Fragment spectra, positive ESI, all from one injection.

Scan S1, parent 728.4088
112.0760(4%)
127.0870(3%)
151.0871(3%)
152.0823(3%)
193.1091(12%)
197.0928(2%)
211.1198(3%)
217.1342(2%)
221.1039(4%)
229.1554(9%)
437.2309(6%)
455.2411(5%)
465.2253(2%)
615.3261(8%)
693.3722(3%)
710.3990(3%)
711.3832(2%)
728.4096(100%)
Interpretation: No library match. Formula: undetermined. Precursor loses H2O to 710.3990, H2O + NH3 to 693.3722. By mass alone: 112.0760 C6H10NO+. Elutes at 378 s.

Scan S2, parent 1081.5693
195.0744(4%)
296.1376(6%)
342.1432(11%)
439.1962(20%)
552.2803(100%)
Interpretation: Tentative composition C54H78N10NaO12+. Some main peaks are unassigned, so the spectrum may be mixed. Elutes at 378 s.

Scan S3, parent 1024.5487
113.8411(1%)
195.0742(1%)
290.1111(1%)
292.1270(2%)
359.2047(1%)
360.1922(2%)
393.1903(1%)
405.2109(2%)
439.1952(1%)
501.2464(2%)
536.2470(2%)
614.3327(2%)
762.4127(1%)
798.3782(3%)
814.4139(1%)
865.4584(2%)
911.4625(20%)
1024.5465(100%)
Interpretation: Ion C52H75N9NaO11+, likely [M+Na]+ of C52H75N9O11; structure open. This ion alone may not settle the call. Elutes at 444 s.

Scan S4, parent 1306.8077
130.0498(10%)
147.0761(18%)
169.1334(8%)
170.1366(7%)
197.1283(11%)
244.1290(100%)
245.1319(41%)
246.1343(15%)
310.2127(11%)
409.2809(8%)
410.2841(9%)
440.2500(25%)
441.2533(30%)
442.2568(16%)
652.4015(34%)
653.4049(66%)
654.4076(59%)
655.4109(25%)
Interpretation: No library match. Formula: undetermined. By mass alone: 169.1334 C9H17N2O+, 147.0761 C5H11N2O3+, 130.0498 C5H8NO3+. Elutes at 361 s.

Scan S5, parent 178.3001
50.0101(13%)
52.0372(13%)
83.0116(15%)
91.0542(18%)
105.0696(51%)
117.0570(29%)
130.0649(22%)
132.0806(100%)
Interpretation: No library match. Formula: undetermined. Elutes at 396 s.

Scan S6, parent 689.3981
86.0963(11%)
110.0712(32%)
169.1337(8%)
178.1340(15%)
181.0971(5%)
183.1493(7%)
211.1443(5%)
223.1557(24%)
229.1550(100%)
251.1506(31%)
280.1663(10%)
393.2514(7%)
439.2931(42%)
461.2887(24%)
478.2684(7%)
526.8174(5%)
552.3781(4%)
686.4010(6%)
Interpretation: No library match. Formula: undetermined. By mass alone: 169.1337 C9H17N2O+, 110.0712 C5H8N3+, 86.0963 C5H12N+. Commonly read as 110.0712 (histidine immonium), though other structures fit. Elutes at 423 s.

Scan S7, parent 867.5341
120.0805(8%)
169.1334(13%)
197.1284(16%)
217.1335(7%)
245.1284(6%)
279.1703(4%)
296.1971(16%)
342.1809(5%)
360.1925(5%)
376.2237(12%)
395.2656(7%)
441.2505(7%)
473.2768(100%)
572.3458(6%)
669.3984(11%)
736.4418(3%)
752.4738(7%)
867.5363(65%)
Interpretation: Tentative composition C45H71N8O9+. Elutes at 448 s.

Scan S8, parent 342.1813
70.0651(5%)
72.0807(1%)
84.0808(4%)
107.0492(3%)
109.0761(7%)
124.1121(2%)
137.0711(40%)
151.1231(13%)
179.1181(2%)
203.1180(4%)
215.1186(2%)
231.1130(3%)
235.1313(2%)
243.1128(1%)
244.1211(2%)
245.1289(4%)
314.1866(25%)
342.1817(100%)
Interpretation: Tentative composition C19H24N3O3+. Elutes at 403 s.

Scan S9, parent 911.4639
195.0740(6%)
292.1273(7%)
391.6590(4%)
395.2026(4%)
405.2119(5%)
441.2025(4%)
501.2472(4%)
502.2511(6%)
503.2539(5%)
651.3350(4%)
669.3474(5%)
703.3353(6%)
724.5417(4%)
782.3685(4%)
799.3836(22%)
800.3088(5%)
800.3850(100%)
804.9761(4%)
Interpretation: Tentatively CCC(C)C(NC(=O)C1CCCN1C(=O)CNC(=O)C1CCCN1C(=O)C(Cc1ccccc1)NC(=O)C1CCCN1C(=O)C(Cc1ccc(O)cc1)NC(=O)C(N)C(C)C)C(=O)O or a related isomer (C46H64N8O10, [M+Na]+). This ion alone may not settle the call. Elutes at 425 s.

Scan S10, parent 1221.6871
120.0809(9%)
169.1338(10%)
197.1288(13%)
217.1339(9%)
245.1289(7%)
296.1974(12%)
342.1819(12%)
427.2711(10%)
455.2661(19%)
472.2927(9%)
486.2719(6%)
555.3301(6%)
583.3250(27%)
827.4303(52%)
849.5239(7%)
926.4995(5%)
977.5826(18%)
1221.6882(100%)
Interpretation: Tentative composition C60H93N12O15+. Elutes at 430 s.

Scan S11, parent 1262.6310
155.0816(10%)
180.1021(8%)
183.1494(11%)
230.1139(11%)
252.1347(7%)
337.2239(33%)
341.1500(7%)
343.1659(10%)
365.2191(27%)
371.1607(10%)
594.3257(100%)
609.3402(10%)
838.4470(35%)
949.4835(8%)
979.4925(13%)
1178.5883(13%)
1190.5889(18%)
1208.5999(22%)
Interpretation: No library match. Formula: undetermined. Precursor loses 3 H2O to 1208.5999. By mass alone: 155.0816 C7H11N2O2+. Elutes at 411 s.

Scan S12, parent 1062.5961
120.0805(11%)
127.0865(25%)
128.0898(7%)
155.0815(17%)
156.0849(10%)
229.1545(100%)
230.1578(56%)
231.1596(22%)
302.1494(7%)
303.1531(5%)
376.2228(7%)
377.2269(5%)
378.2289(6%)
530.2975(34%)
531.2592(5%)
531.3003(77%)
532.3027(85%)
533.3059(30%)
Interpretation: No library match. Formula: undetermined. By mass alone: 155.0815 C7H11N2O2+, 127.0865 C6H11N2O+, 120.0805 C8H10N+. Elutes at 378 s.

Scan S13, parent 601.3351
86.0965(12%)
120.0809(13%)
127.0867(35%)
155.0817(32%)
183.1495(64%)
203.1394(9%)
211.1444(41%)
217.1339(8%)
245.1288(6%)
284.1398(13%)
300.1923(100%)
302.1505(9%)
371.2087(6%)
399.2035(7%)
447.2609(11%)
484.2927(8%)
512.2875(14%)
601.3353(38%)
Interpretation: Ion C30H45N6O7+, likely [M+H]+ of C30H44N6O7; structure open. A better scan would help confirm this. Elutes at 376 s.
Structure candidates for C30H44N6O7 [M+H]+, most likely first: CC(C)CC(NC(=O)C1CCCN1C(=O)C(Cc1ccccc1)NC(=O)C1CCCN1C(=O)CN)C(=O)NC(C)C(=O)O (in silico) (7%); CCC(C)C(NC(=O)C1CCCN1C(=O)C(Cc1ccccc1)NC(=O)C1CCCN1C(=O)CN)C(=O)NC(C)C(=O)O (in silico) (3%); not listed (90%)

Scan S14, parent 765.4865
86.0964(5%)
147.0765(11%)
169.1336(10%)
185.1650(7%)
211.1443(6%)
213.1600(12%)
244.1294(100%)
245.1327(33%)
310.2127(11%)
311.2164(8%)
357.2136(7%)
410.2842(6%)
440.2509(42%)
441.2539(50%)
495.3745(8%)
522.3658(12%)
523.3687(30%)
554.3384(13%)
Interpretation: Ion C37H65N8O9+, likely [M+H]+ of C37H64N8O9; structure open. Elutes at 410 s.

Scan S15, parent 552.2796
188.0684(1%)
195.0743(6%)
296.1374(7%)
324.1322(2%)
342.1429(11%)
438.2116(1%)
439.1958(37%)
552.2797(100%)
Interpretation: Tentatively CC(C)CC(NC(=O)C1CCCN1C(=O)C(Cc1ccccc1)NC(=O)C1CCCN1C(=O)CN)C(=O)O or a related isomer (C27H39N5O6, [M+Na]+). Class: Polypeptides. Elutes at 377 s.
Structure candidates for C27H39N5O6 [M+Na]+, most likely first: CCC(C)C(NC(=O)C1CCCN1C(=O)C(Cc1ccccc1)NC(=O)C1CCCN1C(=O)CN)C(=O)O (30%); CC(C)CC(NC(=O)C1CCCN1C(=O)C(Cc1ccccc1)NC(=O)C1CCCN1C(=O)CN)C(=O)O (19%); not listed (51%)

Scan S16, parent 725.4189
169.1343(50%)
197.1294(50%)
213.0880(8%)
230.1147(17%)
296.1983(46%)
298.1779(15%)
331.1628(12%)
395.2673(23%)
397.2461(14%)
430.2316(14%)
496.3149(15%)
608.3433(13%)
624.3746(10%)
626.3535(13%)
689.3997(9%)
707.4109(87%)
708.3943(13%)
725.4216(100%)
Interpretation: Ion C33H57N8O10+, likely [M+H]+ of C33H56N8O10; structure open. Elutes at 423 s.

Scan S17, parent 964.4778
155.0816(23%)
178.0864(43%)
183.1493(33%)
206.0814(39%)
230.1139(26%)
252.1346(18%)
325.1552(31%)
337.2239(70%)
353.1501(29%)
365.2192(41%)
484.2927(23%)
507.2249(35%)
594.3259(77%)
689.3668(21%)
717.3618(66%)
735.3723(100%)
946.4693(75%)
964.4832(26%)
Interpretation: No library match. Formula: undetermined. By mass alone: 155.0816 C7H11N2O2+. Elutes at 385 s.

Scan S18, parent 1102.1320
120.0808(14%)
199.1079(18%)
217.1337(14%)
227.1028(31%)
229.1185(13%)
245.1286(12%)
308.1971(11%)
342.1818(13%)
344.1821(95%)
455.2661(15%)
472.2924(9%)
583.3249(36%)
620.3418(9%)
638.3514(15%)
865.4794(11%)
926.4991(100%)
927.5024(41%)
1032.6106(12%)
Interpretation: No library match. Formula: undetermined. By mass alone: 120.0808 C8H10N+. Elutes at 454 s.

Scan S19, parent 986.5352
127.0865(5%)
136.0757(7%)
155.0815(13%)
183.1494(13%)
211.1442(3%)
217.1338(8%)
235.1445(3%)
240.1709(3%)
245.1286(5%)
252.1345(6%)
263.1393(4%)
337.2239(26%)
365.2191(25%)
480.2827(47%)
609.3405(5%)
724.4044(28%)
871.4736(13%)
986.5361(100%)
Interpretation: Tentatively CCC(C)C(NC(=O)C1CCCN1C(=O)CNC(=O)C1CCCN1C(=O)C(Cc1ccccc1)NC(=O)C1CCCN1C(=O)C(Cc1ccc(O)cc1)NC(=O)C(N)C(C)C)C(=O)N1CCCC1C(=O)O or a related isomer (C51H71N9O11, [M+H]+). Class: Carboxylic acids and derivatives. Elutes at 424 s.

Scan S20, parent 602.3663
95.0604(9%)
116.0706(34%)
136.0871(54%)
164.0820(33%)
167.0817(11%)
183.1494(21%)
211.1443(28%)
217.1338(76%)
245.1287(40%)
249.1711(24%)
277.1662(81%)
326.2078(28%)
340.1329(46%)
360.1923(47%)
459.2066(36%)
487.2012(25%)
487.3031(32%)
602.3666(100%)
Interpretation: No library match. Formula: undetermined. By mass alone: 167.0817 C8H11N2O2+, 136.0871 C7H10N3+, 116.0706 C5H10NO2+, 95.0604 C5H7N2+. Elutes at 372 s.

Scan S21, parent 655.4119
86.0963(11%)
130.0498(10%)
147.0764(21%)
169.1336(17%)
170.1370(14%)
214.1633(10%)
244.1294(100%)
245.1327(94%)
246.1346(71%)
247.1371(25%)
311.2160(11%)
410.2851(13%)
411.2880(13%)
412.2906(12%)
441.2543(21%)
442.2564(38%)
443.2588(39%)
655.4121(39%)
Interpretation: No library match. Formula: undetermined. By mass alone: 169.1336 C9H17N2O+, 147.0764 C5H11N2O3+, 130.0498 C5H8NO3+, 86.0963 C5H12N+. Elutes at 361 s.

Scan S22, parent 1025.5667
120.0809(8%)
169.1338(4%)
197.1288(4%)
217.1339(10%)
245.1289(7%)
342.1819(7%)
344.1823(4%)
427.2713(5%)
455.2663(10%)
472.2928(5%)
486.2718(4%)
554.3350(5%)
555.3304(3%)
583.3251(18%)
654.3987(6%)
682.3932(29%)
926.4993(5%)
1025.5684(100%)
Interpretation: Tentative composition C50H77N10O13+. Elutes at 388 s.

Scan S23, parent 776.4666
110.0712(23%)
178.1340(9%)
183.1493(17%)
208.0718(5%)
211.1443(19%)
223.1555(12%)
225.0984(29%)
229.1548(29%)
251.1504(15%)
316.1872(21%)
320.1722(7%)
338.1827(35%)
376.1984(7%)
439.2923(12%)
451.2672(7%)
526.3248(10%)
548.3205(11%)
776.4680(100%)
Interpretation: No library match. Formula: undetermined. By mass alone: 110.0712 C5H8N3+. Commonly read as 110.0712 (histidine immonium), though other structures fit. Elutes at 408 s.

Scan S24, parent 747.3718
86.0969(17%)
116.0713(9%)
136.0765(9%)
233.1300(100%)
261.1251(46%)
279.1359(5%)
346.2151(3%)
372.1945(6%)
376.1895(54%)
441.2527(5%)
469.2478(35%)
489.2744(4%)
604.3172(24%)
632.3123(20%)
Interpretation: Ion C39H51N6O9+, likely [M+H]+ of C39H50N6O9; structure open. Elutes at 406 s.
Structure candidates for C39H50N6O9 [M+H]+, most likely first: CC(C)CC(NC(=O)C(Cc1ccccc1)NC(=O)C1CCC(=O)N1)C(=O)N1CCCC1C(=O)NC(Cc1ccc(O)cc1)C(=O)N1CCCC1C(=O)O (in silico) (18%); not listed (82%)

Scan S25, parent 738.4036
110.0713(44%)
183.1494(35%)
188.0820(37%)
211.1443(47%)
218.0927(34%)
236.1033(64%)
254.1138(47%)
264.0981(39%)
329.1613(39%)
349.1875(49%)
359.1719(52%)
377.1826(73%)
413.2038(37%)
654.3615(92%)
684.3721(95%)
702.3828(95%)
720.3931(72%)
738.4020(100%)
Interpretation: Ion C34H56N7O11+, likely [M+H]+ of C34H55N7O11; structure open. A better scan would help confirm this. Elutes at 349 s.

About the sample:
Source: Bifidobacterium longum
Mass spectrometer: Orbitrap Fusion Lumos
Study design: Bifidobacterium longum was grown for 8 hours with or without a bile salt hydrolase inhibitor (GR-7) and with cholic acid and deoxycholic acid. The study examines how inhibiting bile salt hydrolase changes the metabolome, with media and blank controls.
Preparation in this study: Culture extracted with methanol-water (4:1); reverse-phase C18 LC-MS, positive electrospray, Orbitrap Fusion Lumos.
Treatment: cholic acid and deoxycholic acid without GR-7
Extract: methanol-water (4:1)
Time: 8 hours
Method: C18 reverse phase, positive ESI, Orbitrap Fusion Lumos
Material: culture
Dataset: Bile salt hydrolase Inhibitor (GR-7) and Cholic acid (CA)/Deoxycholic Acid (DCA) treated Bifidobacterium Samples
